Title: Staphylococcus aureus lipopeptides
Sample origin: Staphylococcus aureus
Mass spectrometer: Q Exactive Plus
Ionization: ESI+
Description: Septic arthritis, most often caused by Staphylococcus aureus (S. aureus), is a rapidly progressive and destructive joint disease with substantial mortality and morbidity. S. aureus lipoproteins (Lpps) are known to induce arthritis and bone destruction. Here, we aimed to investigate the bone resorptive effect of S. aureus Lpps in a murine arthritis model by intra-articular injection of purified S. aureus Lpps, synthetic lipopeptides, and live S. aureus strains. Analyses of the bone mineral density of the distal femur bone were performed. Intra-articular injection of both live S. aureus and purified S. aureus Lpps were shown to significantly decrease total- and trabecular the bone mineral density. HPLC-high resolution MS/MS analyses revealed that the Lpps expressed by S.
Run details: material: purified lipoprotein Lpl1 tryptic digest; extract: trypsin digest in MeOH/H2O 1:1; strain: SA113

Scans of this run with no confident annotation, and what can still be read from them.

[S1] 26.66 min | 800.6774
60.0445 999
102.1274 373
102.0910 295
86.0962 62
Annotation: Low-mass fragments fit 102.1274 C6H16N+, 102.0910 C5H12NO+, 86.0962 C5H12N+, 60.0445 C2H6NO+. No formula scored well. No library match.

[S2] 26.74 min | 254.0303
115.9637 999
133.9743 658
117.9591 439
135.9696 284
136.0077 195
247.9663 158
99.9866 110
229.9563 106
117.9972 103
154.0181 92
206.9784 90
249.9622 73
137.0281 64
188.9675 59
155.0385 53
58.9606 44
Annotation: Reads as inorganic or metal-containing ion. (p = 0.80)

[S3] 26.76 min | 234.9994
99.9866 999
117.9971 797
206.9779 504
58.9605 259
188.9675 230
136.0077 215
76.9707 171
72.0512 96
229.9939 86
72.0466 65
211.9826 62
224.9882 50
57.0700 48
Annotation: Reads as inorganic or metal-containing ion. (p = 0.80)

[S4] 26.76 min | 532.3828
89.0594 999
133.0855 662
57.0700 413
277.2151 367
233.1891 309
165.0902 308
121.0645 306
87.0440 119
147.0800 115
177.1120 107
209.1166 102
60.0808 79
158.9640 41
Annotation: Likely CC(C)(C)CC(C)(C)c1ccc(OCCOCCOCCOCCOCCOCCOCCO)cc1 (C28H50O8, [M+NH4]+). Class: Benzene and substituted derivatives. (p = 0.78).
Ranked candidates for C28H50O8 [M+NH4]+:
- CC(C)(C)CC(C)(C)c1ccc(OCCOCCOCCOCCOCCOCCOCCO)cc1 (78%)
- not listed (22%)
Peaks:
- 277.2151 = C18H29O2+ from *CCOCCOc1ccc(C(C)(C)CC(C)(C)C)cc1
- 233.1891 = C16H25O+ from *CCOc1ccc(C(C)(C)CC(C)(C)C)cc1
- 209.1166 = C12H17O3+
- 165.0902 = C10H13O2+
- 147.0800 = C10H11O+
- 121.0645 = C8H9O+
- 87.0440 = C4H7O2+
- 57.0700 = C4H9+ from *C(C)(C)C

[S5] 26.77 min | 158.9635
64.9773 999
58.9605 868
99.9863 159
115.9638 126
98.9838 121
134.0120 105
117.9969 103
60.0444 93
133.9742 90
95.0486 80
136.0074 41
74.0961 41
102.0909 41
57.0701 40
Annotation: No formula scored well. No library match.

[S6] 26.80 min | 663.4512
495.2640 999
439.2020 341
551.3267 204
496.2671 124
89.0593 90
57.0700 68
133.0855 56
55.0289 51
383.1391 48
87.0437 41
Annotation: Likely Tris(2,4-di-tert-butylphenyl)phosphate, CC(C)(C)c1ccc(OP(=O)(Oc2ccc(C(C)(C)C)cc2C(C)(C)C)Oc2ccc(C(C)(C)C)cc2C(C)(C)C)c(C(C)(C)C)c1 (C42H63O4P, [M+H]+). Class: Organic phosphoric acids and derivatives. (p = 0.81).
Ranked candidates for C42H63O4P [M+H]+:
- Tris(2,4-di-tert-butylphenyl)phosphate, CC(C)(C)c1ccc(OP(=O)(Oc2ccc(C(C)(C)C)cc2C(C)(C)C)Oc2ccc(C(C)(C)C)cc2C(C)(C)C)c(C(C)(C)C)c1 (81%)
- not listed (19%)
Peaks:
- 551.3267 = C34H48O4P+
- 495.2640 = C30H40O4P+
- 439.2020 = C26H32O4P+
- 383.1391 = C22H24O4P+
- 57.0700 = C4H9+ from *C(C)(C)C

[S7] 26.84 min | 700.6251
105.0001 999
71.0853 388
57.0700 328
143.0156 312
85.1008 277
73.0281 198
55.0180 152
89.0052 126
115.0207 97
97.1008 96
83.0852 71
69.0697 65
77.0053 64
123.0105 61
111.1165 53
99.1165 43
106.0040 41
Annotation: Tentative composition C42H86NO4S+. (p = 0.52).
Ranked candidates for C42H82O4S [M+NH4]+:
- octadecyl 3-(3-octadecoxy-3-oxopropyl)sulfanylpropanoate, CCCCCCCCCCCCCCCCCCOC(=O)CCSCCC(=O)OCCCCCCCCCCCCCCCCCC (22%)
- CC(C)CCCCCCCCCCCCCCCOC(=O)CCSCCC(=O)OCCCCCCCCCCCCCCCC(C)C (7%)
- CCCCCCCCC(CCCCCCCC)COC(=O)CCSCCC(=O)OCC(CCCCCCCC)CCCCCCCC (5%)
- CCCCCCCCCCC(CCCCCCCC)COC(=O)CCSCCC(=O)OCC(CCCCCC)CCCCCCCC (3%)
- not listed (63%)
Peaks:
- 143.0156 = C6H7O2S+
- 123.0105 = C3H7O3S+
- 115.0207 = C5H7OS+
- 111.1165 = C8H15+
- 105.0001 = C3H5O2S+
- 99.1165 = C7H15+
- 97.1008 = C7H13+
- 89.0052 = C3H5OS+
- 85.1008 = C6H13+
- 83.0852 = C6H11+
- 77.0053 = C2H5OS+
- 73.0281 = C3H5O2+
- 71.0853 = C5H11+
- 69.0697 = C5H9+
- 57.0700 = C4H9+
- 55.0180 = C3H3O+

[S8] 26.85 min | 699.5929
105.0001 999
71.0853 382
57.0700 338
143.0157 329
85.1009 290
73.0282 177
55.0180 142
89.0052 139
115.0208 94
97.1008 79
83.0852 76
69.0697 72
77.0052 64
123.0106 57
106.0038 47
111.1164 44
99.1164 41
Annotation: Tentative composition C42H83O5S+. This scan alone may not settle the call. (p = 0.69).
Ranked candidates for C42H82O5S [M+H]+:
- octadecyl 3-(3-octadecoxy-3-oxopropyl)sulfinylpropanoate, CCCCCCCCCCCCCCCCCCOC(=O)CCS(=O)CCC(=O)OCCCCCCCCCCCCCCCCCC (17%)
- not listed (83%)
Peaks:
- 143.0157 = C6H7O2S+
- 123.0106 = C3H7O3S+
- 115.0208 = C5H7OS+
- 111.1164 = C8H15+
- 105.0001 = C3H5O2S+
- 99.1164 = C7H15+
- 97.1008 = C7H13+
- 89.0052 = C3H5OS+
- 85.1009 = C6H13+
- 83.0852 = C6H11+
- 77.0052 = C2H5OS+
- 73.0282 = C3H5O2+
- 71.0853 = C5H11+
- 69.0697 = C5H9+
- 57.0700 = C4H9+
- 55.0180 = C3H3O+

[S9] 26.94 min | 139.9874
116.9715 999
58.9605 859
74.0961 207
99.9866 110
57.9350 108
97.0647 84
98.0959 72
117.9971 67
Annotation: No formula scored well. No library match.

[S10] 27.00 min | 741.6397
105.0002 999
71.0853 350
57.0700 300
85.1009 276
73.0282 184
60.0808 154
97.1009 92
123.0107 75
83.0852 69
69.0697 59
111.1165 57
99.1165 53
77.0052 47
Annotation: Low-mass fragments fit 111.1165 C8H15+, 99.1165 C7H15+, 97.1009 C7H13+, 85.1009 C6H13+, 83.0852 C6H11+, 73.0282 C3H5O2+, 71.0853 C5H11+, 69.0697 C5H9+, 60.0808 C3H10N+, 57.0700 C4H9+. No formula scored well. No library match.

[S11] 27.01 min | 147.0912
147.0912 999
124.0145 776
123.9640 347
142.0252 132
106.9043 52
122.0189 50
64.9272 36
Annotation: Tentative composition C9H11N2+. This spectrum alone may not be enough to confirm it. Much of the strong signal is not assigned to this ion.

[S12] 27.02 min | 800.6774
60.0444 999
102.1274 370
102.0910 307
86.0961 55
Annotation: Low-mass fragments fit 102.1274 C6H16N+, 102.0910 C5H12NO+, 86.0961 C5H12N+, 60.0444 C2H6NO+. No formula scored well. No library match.

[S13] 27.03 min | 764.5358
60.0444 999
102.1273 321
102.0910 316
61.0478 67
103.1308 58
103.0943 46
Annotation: Low-mass fragments fit 102.1273 C6H16N+, 102.0910 C5H12NO+, 60.0444 C2H6NO+. No formula scored well. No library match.

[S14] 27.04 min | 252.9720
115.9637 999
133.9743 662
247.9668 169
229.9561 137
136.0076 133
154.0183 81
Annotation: Reads as inorganic or metal-containing ion. (p = 0.80)

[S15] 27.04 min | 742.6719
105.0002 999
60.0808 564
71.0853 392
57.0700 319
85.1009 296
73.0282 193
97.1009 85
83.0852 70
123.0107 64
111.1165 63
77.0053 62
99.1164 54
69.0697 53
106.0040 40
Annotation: Low-mass fragments fit 111.1165 C8H15+, 99.1164 C7H15+, 97.1009 C7H13+, 85.1009 C6H13+, 83.0852 C6H11+, 73.0282 C3H5O2+, 71.0853 C5H11+, 69.0697 C5H9+, 60.0808 C3H10N+, 57.0700 C4H9+. No formula scored well. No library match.

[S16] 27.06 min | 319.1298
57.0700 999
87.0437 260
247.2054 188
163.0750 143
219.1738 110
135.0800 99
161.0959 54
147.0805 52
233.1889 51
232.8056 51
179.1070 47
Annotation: Low-mass fragments fit 135.0800 C9H11O+, 87.0437 C4H7O2+, 57.0700 C4H9+. No formula scored well. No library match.

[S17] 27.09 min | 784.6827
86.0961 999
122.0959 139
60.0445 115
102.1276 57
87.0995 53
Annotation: Low-mass fragments fit 122.0959 C8H12N+, 102.1276 C6H16N+, 86.0961 C5H12N+, 60.0445 C2H6NO+. No formula scored well. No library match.

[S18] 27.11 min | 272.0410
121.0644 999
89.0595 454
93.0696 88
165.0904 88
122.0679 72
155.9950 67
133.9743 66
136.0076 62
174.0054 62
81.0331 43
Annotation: Low-mass fragments fit 121.0644 C8H9O+, 93.0696 C7H9+, 89.0595 C4H9O2+. No formula scored well. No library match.

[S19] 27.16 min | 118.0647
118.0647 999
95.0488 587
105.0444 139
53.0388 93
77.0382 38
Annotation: Tentative composition C8H8N+.

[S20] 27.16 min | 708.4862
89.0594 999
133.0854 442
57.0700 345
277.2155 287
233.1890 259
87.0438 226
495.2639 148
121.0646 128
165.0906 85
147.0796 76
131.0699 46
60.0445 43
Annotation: Likely Octoxynol-11, CC(C)(C)CC(C)(C)c1ccc(OCCOCCOCCOCCOCCOCCOCCOCCOCCOCCOCCO)cc1 (C36H66O12, [M+NH4]+). Class: Benzene and substituted derivatives. (p = 0.75).
Ranked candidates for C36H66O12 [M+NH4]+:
- Octoxynol-11, CC(C)(C)CC(C)(C)c1ccc(OCCOCCOCCOCCOCCOCCOCCOCCOCCOCCOCCO)cc1 (75%)
- CCCCCCCCc1ccc(OCCOCCOCCOCCOCCOCCOCCOCCOCCOCCOCCO)cc1 (3%)
- not listed (22%)
Peaks:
- 277.2155 = C18H29O2+ from *CCOCCOc1ccc(C(C)(C)CC(C)(C)C)cc1
- 233.1890 = C16H25O+ from *CCOc1ccc(C(C)(C)CC(C)(C)C)cc1
- 165.0906 = C10H13O2+
- 147.0796 = C10H11O+
- 133.0854 = C6H13O3+ from *CCOCCOCCO
- 131.0699 = C6H11O3+
- 121.0646 = C8H9O+
- 89.0594 = C4H9O2+ from *CCOCCO
- 87.0438 = C4H7O2+
- 57.0700 = C4H9+ from *C(C)(C)C

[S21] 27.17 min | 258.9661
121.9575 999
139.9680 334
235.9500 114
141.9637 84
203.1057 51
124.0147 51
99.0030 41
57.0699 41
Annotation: Reads as inorganic or metal-containing ion. (p = 0.80)

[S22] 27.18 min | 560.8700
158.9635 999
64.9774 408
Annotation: Reads as inorganic or metal-containing ion. (p = 0.80)
